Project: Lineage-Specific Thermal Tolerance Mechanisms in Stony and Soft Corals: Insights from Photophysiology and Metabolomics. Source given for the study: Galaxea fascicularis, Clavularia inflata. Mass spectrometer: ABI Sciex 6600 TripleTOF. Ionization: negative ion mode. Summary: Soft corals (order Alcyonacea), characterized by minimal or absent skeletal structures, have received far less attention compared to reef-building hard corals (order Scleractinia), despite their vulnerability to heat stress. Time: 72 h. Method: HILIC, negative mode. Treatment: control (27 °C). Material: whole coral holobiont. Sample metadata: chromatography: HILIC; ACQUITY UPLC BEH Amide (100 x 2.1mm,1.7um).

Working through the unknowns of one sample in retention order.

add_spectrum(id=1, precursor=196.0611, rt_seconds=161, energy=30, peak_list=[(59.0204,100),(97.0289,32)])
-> Tentative composition C9H10NO4-. A better scan would help confirm this. Some main peaks are unassigned, so the spectrum may be mixed.

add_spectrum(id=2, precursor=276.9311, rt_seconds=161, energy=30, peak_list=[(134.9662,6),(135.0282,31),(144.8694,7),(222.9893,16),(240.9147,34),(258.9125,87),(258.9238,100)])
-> Reads as inorganic or metal-containing ion.

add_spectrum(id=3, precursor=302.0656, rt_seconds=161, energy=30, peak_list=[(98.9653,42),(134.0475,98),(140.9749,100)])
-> Likely Adenosine, Nc1ncnc2c1ncn2C1OC(CO)C(O)C1O (C10H13N5O4, [M+Cl]-).
Chance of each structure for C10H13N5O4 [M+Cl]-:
- Adenosine, Nc1ncnc2c1ncn2C1OC(CO)C(O)C1O, p=0.76
- not listed, p=0.24

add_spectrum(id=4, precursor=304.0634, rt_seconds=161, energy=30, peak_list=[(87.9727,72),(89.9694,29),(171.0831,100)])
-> Reads as inorganic or metal-containing ion. A better scan would help confirm this.

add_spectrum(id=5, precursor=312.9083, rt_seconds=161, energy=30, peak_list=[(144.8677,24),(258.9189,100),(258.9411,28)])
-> Reads as inorganic or metal-containing ion.

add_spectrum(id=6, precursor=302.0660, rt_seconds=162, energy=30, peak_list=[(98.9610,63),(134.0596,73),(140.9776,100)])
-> Tentative composition C10H13ClN5O4-. This ion alone may not settle the call. Some main peaks are unassigned, so the spectrum may be mixed.

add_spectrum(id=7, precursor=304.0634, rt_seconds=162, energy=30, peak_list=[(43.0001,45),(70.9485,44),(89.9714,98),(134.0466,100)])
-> Reads as inorganic or metal-containing ion. A better scan would help confirm this.

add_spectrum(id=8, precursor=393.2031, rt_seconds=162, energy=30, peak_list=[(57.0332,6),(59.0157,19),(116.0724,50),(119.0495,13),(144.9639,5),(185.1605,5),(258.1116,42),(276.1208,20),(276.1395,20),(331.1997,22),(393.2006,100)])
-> C20H29N2O6-; most likely C20H30N2O6 as [M-H]-. No structure assigned.

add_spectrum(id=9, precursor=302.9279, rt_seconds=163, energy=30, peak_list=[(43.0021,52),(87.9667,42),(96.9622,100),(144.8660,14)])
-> Reads as inorganic or metal-containing ion. The spectrum may be mixed.

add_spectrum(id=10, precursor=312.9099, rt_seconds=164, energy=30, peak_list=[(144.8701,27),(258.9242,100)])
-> Reads as inorganic or metal-containing ion. A better scan would help confirm this.

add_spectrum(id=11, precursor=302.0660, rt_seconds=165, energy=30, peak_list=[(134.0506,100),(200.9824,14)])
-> C10H13ClN5O4-; most likely C10H13N5O4 as [M+Cl]-. No structure assigned. This ion alone may not settle the call.

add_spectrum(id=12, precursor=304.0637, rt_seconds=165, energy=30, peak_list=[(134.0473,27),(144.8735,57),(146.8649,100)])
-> Reads as inorganic or metal-containing ion. A better scan would help confirm this.

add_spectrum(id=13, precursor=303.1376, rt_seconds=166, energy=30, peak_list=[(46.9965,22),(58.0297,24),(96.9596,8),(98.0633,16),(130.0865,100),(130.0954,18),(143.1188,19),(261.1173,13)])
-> C13H23N2O4S-; most likely C13H24N2O4S as [M-H]-. No structure assigned. Likely class: Carboxylic acids and derivatives. A better scan would help confirm this.
Chance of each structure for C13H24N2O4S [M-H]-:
- N-acetyl-methionyl-isoleucine, CCC(C)C(NC(=O)C(CCSC)NC(C)=O)C(=O)O, p=0.14
- N-acetyl-methionyl-leucine, CSCCC(NC(C)=O)C(=O)NC(CC(C)C)C(=O)O, p=0.10
- not listed, p=0.76

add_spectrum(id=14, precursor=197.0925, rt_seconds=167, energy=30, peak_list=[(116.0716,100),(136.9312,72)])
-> Tentative composition C9H13N2O3-. A better scan would help confirm this.

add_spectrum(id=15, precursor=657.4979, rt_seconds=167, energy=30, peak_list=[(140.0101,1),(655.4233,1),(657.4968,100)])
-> Tentative composition C36H70N2O6P-. A better scan would help confirm this.

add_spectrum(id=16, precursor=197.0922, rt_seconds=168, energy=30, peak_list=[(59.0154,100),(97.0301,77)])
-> Tentative composition C9H13N2O3-. A better scan would help confirm this. Some main peaks are unassigned, so the spectrum may be mixed.

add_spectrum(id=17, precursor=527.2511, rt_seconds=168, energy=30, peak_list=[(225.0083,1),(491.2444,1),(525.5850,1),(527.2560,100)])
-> Tentative composition C23H43O11S-. A better scan would help confirm this.

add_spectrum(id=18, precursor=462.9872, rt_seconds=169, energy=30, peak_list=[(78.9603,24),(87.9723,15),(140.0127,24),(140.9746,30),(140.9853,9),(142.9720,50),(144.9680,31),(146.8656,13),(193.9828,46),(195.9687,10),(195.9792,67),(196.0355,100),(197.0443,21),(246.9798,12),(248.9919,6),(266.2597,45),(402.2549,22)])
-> Reads as inorganic or metal-containing ion. A better scan would help confirm this. The spectrum may be mixed.

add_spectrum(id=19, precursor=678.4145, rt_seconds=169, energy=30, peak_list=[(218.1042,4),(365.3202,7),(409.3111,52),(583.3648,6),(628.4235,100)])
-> [M+Cl]- of C38H61NO7; a weak lead is CCC=CCC=CCC=CCC=CCC=CCC=CCC=CCCCCCC(=O)OCC(O)COC(OCC[N+](C)(C)C)C(=O)[O-] or something close to it.

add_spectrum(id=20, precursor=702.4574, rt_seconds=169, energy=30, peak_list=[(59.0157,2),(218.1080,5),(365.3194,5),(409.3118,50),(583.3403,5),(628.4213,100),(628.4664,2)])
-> C40H64NO9-; most likely C38H61NO7 as [M+CH3COO]-. No structure assigned.
Chance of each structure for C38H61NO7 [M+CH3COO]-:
- CCC=CCC=CCC=CCC=CCC=CCC=CCC=CCCCCCC(=O)OCC(O)COC(OCC[N+](C)(C)C)C(=O)[O-], p=0.48
- not listed, p=0.52

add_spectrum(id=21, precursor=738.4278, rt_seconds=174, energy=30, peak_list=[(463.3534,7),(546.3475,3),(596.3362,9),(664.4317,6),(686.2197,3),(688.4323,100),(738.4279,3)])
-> A weak lead: LPC 32:8, C40H66NO7P, [M+Cl]-.

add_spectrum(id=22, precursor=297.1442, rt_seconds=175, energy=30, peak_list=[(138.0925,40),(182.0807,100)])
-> Tentative composition C14H21N2O5-. A better scan would help confirm this.

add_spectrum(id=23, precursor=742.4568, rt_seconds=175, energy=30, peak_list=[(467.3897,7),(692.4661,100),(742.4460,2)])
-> Tentative composition C40H70ClNO7P-.

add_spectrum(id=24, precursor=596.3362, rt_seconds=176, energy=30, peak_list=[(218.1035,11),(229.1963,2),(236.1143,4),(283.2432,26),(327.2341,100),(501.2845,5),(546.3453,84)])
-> [M+Cl]- of C32H51NO7; a weak lead is LDGCC 22:6, CCC=CCC=CCC=CCC=CCC=CCC=CCCC(=O)OCC(O)COC(OCC[N+](C)(C)C)C(=O)[O-] or something close to it.

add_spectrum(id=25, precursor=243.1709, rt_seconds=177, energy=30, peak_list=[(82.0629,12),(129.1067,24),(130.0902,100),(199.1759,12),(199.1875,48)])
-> Composition C12H23N2O3-; not identified further. A better scan would help confirm this. Some main peaks are unassigned, so the spectrum may be mixed.
